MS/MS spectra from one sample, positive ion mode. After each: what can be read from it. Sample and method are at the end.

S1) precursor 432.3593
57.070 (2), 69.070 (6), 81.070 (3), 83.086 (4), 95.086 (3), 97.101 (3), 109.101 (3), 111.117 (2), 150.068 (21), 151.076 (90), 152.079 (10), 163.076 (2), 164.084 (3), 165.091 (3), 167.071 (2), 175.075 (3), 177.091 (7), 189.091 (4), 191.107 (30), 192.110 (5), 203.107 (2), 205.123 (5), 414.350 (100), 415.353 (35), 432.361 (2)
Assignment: Neutral losses: H2O to 414.350. Small ions: 69.070 C5H9+. Observed at 5.8 min.

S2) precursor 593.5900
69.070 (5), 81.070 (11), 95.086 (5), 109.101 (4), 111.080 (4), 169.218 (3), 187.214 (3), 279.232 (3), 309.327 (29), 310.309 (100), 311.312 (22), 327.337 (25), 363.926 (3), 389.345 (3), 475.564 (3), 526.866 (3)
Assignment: Small ions: 81.070 C6H9+, 69.070 C5H9+. Observed at 5.9 min.

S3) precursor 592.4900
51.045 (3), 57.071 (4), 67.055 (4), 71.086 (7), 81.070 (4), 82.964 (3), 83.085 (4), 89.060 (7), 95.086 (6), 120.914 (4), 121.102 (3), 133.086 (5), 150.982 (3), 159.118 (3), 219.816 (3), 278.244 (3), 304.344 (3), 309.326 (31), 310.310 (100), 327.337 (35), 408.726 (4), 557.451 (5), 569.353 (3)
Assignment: Small ions: 95.086 C7H11+, 89.060 C4H9O2+, 71.086 C5H11+. Observed at 5.9 min.

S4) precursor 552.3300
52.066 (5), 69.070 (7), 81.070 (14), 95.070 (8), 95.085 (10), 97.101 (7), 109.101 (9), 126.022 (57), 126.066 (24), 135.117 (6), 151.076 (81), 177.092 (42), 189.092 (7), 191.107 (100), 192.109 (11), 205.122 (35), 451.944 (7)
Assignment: Small ions: 135.117 C10H15+, 109.101 C8H13+, 97.101 C7H13+, 95.085 C7H11+, 81.070 C6H9+, 69.070 C5H9+. Observed at 5.9 min.

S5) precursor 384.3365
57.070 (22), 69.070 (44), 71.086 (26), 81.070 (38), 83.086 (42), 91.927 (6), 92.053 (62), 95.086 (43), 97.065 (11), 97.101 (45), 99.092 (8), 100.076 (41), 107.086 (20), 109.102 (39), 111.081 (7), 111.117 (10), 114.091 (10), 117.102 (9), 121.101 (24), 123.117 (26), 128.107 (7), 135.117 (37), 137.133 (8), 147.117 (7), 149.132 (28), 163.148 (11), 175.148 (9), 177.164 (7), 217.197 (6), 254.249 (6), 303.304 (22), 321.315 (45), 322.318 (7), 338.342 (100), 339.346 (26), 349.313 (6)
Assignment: Small ions: 163.148 C12H19+, 149.132 C11H17+, 147.117 C11H15+, 137.133 C10H17+, 135.117 C10H15+, 128.107 C7H14NO+, 123.117 C9H15+, 121.101 C9H13+, 117.102 C5H13N2O+, 111.117 C8H15+, 111.081 C7H11O+, 109.102 C8H13+, 107.086 C8H11+, 100.076 C5H10NO+, 99.092 C5H11N2+, 97.101 C7H13+, 97.065 C6H9O+, 95.086 C7H11+, 83.086 C6H11+, 81.070 C6H9+, 71.086 C5H11+, 69.070 C5H9+, 57.070 C4H9+. Observed at 5.8 min.

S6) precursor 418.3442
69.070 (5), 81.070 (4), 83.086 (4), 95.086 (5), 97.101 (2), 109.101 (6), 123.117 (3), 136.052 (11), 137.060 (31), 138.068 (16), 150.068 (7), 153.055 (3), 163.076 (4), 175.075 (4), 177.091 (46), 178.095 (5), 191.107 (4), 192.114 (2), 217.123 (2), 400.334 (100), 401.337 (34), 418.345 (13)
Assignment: Neutral losses: H2O to 400.334. Small ions: 109.101 C8H13+, 95.086 C7H11+, 69.070 C5H9+. Observed at 5.7 min.

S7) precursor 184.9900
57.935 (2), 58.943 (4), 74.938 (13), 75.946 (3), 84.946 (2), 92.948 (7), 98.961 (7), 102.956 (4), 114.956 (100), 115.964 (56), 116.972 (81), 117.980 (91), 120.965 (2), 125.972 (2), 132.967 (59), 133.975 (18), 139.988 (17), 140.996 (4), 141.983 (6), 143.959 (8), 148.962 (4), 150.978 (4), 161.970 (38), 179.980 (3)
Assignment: Likely inorganic or metal-containing ion. Estimated probability 0.80. Observed at 5.9 min.

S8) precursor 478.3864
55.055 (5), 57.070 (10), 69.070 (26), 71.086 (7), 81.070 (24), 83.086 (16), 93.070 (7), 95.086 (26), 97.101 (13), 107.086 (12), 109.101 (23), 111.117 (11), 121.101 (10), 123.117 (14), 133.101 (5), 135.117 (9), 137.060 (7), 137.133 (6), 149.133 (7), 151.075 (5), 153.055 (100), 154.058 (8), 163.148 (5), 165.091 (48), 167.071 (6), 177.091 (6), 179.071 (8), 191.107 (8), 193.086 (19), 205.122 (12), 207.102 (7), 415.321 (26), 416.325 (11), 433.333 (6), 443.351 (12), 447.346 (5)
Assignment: Neutral losses: H2O + NH3 to 443.351. Small ions: 153.055 C8H9O3+, 149.133 C11H17+, 137.133 C10H17+, 135.117 C10H15+, 133.101 C10H13+, 123.117 C9H15+, 121.101 C9H13+, 111.117 C8H15+, 109.101 C8H13+, 107.086 C8H11+, 97.101 C7H13+, 95.086 C7H11+, 93.070 C7H9+, 83.086 C6H11+, 81.070 C6H9+, 71.086 C5H11+, 69.070 C5H9+, 57.070 C4H9+, 55.055 C4H7+. Observed at 5.8 min.

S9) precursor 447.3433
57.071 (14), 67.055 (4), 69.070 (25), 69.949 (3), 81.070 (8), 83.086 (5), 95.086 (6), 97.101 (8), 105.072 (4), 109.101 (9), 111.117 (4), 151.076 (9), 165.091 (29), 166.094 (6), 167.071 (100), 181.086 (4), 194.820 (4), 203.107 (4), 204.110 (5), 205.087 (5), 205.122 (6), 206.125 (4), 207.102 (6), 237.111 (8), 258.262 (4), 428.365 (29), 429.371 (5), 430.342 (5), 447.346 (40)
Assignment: Small ions: 109.101 C8H13+, 97.101 C7H13+, 95.086 C7H11+, 83.086 C6H11+, 81.070 C6H9+, 69.070 C5H9+, 57.071 C4H9+. Candidate ion formulas, none certain: C23H47N2O6+ 0.35. Observed at 5.8 min.

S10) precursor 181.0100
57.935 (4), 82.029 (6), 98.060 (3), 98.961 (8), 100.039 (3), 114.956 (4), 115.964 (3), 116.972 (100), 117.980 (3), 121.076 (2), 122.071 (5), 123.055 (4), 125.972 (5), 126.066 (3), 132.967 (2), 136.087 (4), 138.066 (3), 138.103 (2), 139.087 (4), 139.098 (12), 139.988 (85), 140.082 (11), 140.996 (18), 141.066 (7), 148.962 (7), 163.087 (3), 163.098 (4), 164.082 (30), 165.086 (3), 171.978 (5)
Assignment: No annotation. Observed at 5.9 min.

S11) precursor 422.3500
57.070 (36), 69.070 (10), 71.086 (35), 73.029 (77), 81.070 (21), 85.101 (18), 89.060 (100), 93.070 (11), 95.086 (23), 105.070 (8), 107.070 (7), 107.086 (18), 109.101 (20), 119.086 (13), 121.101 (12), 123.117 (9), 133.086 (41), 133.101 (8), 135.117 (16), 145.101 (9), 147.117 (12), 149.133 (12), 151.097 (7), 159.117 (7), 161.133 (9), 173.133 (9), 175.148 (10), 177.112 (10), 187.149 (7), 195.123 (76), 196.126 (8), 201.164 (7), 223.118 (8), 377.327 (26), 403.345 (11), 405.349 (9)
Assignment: Likely formula C22H44O6 ([M+NH4]+, ion C22H48NO6+). Estimated probability 0.88. Observed at 5.7 min.
Peak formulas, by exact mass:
m/z 377.327 C21H45O5+
m/z 223.118 C9H19O6+
m/z 201.164 C15H21+
m/z 195.123 C8H19O5+
m/z 187.149 C14H19+
m/z 175.148 C13H19+
m/z 173.133 C13H17+
m/z 161.133 C12H17+
m/z 159.117 C12H15+
m/z 151.097 C6H15O4+
m/z 149.133 C11H17+
m/z 147.117 C11H15+
m/z 145.101 C11H13+
m/z 135.117 C10H15+
m/z 133.101 C10H13+
m/z 123.117 C9H15+
m/z 121.101 C9H13+
m/z 119.086 C9H11+
m/z 109.101 C8H13+
m/z 107.086 C8H11+
m/z 107.070 C4H11O3+
m/z 105.070 C8H9+
m/z 95.086 C7H11+
m/z 93.070 C7H9+
m/z 85.101 C6H13+
m/z 81.070 C6H9+
m/z 73.029 C3H5O2+
m/z 71.086 C5H11+
m/z 69.070 C5H9+
m/z 57.070 C4H9+
Candidates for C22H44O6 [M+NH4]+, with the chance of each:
CCCCCCCCCCCCCOCCOCCOCCOCCOC=O (in silico) 20%
none of these 80%

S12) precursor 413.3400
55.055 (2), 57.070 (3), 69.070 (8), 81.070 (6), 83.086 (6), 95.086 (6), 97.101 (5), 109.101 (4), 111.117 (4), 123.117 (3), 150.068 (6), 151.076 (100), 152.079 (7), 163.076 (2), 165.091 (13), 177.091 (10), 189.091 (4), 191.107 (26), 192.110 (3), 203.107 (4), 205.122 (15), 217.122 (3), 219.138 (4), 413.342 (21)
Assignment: [M+H]+ of C28H44O2; a weak lead is CC(C)=CCCC(C)CCCC(C)=CCCC1(C)CCc2cc(O)c(C)c(C)c2O1 or something close to it. Class: Prenol lipids. Estimated probability 0.51. Observed at 5.8 min.
Peak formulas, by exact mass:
m/z 413.342 precursor
m/z 205.122 C13H17O2+
m/z 191.107 C12H15O2+
m/z 189.091 C12H13O2+
m/z 177.091 C11H13O2+
m/z 165.091 C10H13O2+
m/z 151.076 C9H11O2+
m/z 109.101 C8H13+
m/z 97.101 C7H13+
m/z 95.086 C7H11+
m/z 83.086 C6H11+
m/z 81.070 C6H9+
m/z 69.070 C5H9+
Candidates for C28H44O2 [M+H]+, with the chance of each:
CC(C)=CCCC(C)CCCC(C)=CCCC1(C)CCc2cc(O)c(C)c(C)c2O1 31%
CC(=CCCC1(C)CCc2c(C)c(O)cc(C)c2O1)CCC=C(C)CCCC(C)C 18%
C=CC(C(C)CCC=C(C)CCCC(C)C)C1(C)CCc2c(C)c(O)cc(C)c2O1 4%
none of these 47%

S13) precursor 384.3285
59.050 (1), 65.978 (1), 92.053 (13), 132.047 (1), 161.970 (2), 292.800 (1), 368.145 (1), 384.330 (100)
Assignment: Small ions: 59.050 C3H7O+. Candidate ion formulas, none certain: C23H46NOS+ 0.20. Observed at 5.9 min.

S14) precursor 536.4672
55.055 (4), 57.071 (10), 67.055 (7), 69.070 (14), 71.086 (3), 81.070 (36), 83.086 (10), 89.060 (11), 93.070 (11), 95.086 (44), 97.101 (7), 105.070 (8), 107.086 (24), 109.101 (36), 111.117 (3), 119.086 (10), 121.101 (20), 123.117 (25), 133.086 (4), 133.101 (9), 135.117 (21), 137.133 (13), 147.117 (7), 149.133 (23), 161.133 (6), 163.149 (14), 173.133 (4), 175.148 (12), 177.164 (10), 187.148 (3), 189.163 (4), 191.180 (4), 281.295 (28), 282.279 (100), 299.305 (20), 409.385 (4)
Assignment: Candidate ion formulas, none certain: C33H62NO4+ 0.82. Under C33H62NO4+: fragments: 409.385 C30H49+, 282.279 C18H36NO+, 191.180 C14H23+, 189.163 C14H21+, 177.164 C13H21+, 175.148 C13H19+, 173.133 C13H17+, 163.149 C12H19+, 161.133 C12H17+, 149.133 C11H17+, 147.117 C11H15+, 137.133 C10H17+, 135.117 C10H15+, 133.101 C10H13+, 123.117 C9H15+, 121.101 C9H13+, 119.086 C9H11+, 109.101 C8H13+, 107.086 C8H11+, 105.070 C8H9+, 97.101 C7H13+, 95.086 C7H11+, 93.070 C7H9+, 83.086 C6H11+, 81.070 C6H9+, 69.070 C5H9+, 67.055 C5H7+, 57.071 C4H9+. Observed at 5.8 min.

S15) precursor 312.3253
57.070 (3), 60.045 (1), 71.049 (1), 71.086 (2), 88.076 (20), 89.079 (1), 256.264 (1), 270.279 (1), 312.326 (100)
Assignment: [M+H]+ of C20H41NO; a weak lead is N-hexadecylbutanamide, CCCCCCCCCCCCCCCCNC(=O)CCC or something close to it. Estimated probability 0.50. Observed at 5.9 min.
Peak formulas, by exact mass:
m/z 312.326 precursor
m/z 270.279 C17H36NO+
m/z 256.264 C16H34NO+
m/z 88.076 C4H10NO+
m/z 71.086 C5H11+
m/z 71.049 C4H7O+
m/z 57.070 C4H9+
Candidates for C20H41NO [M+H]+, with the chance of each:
N-hexadecylbutanamide, CCCCCCCCCCCCCCCCNC(=O)CCC 35%
N-hexadecyl-2-methylpropanamide, CCCCCCCCCCCCCCCCNC(=O)C(C)C 4%
none of these 61%

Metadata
Organism: Mus musculus
Instrument: Q Exactive
Preparation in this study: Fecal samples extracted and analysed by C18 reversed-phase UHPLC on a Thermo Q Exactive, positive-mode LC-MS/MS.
Run details: method: C18 RP UHPLC, Q Exactive, positive mode; material: feces; time: day 4 of sleep disruption; medium: high-fat diet; treatment: control (no sleep disruption); strain: C57BL/6N; latitude and longitude as deposited: 42.06 N, 87.67 W
Project: ONR MouseStudy
Tags: Sleep Disruption
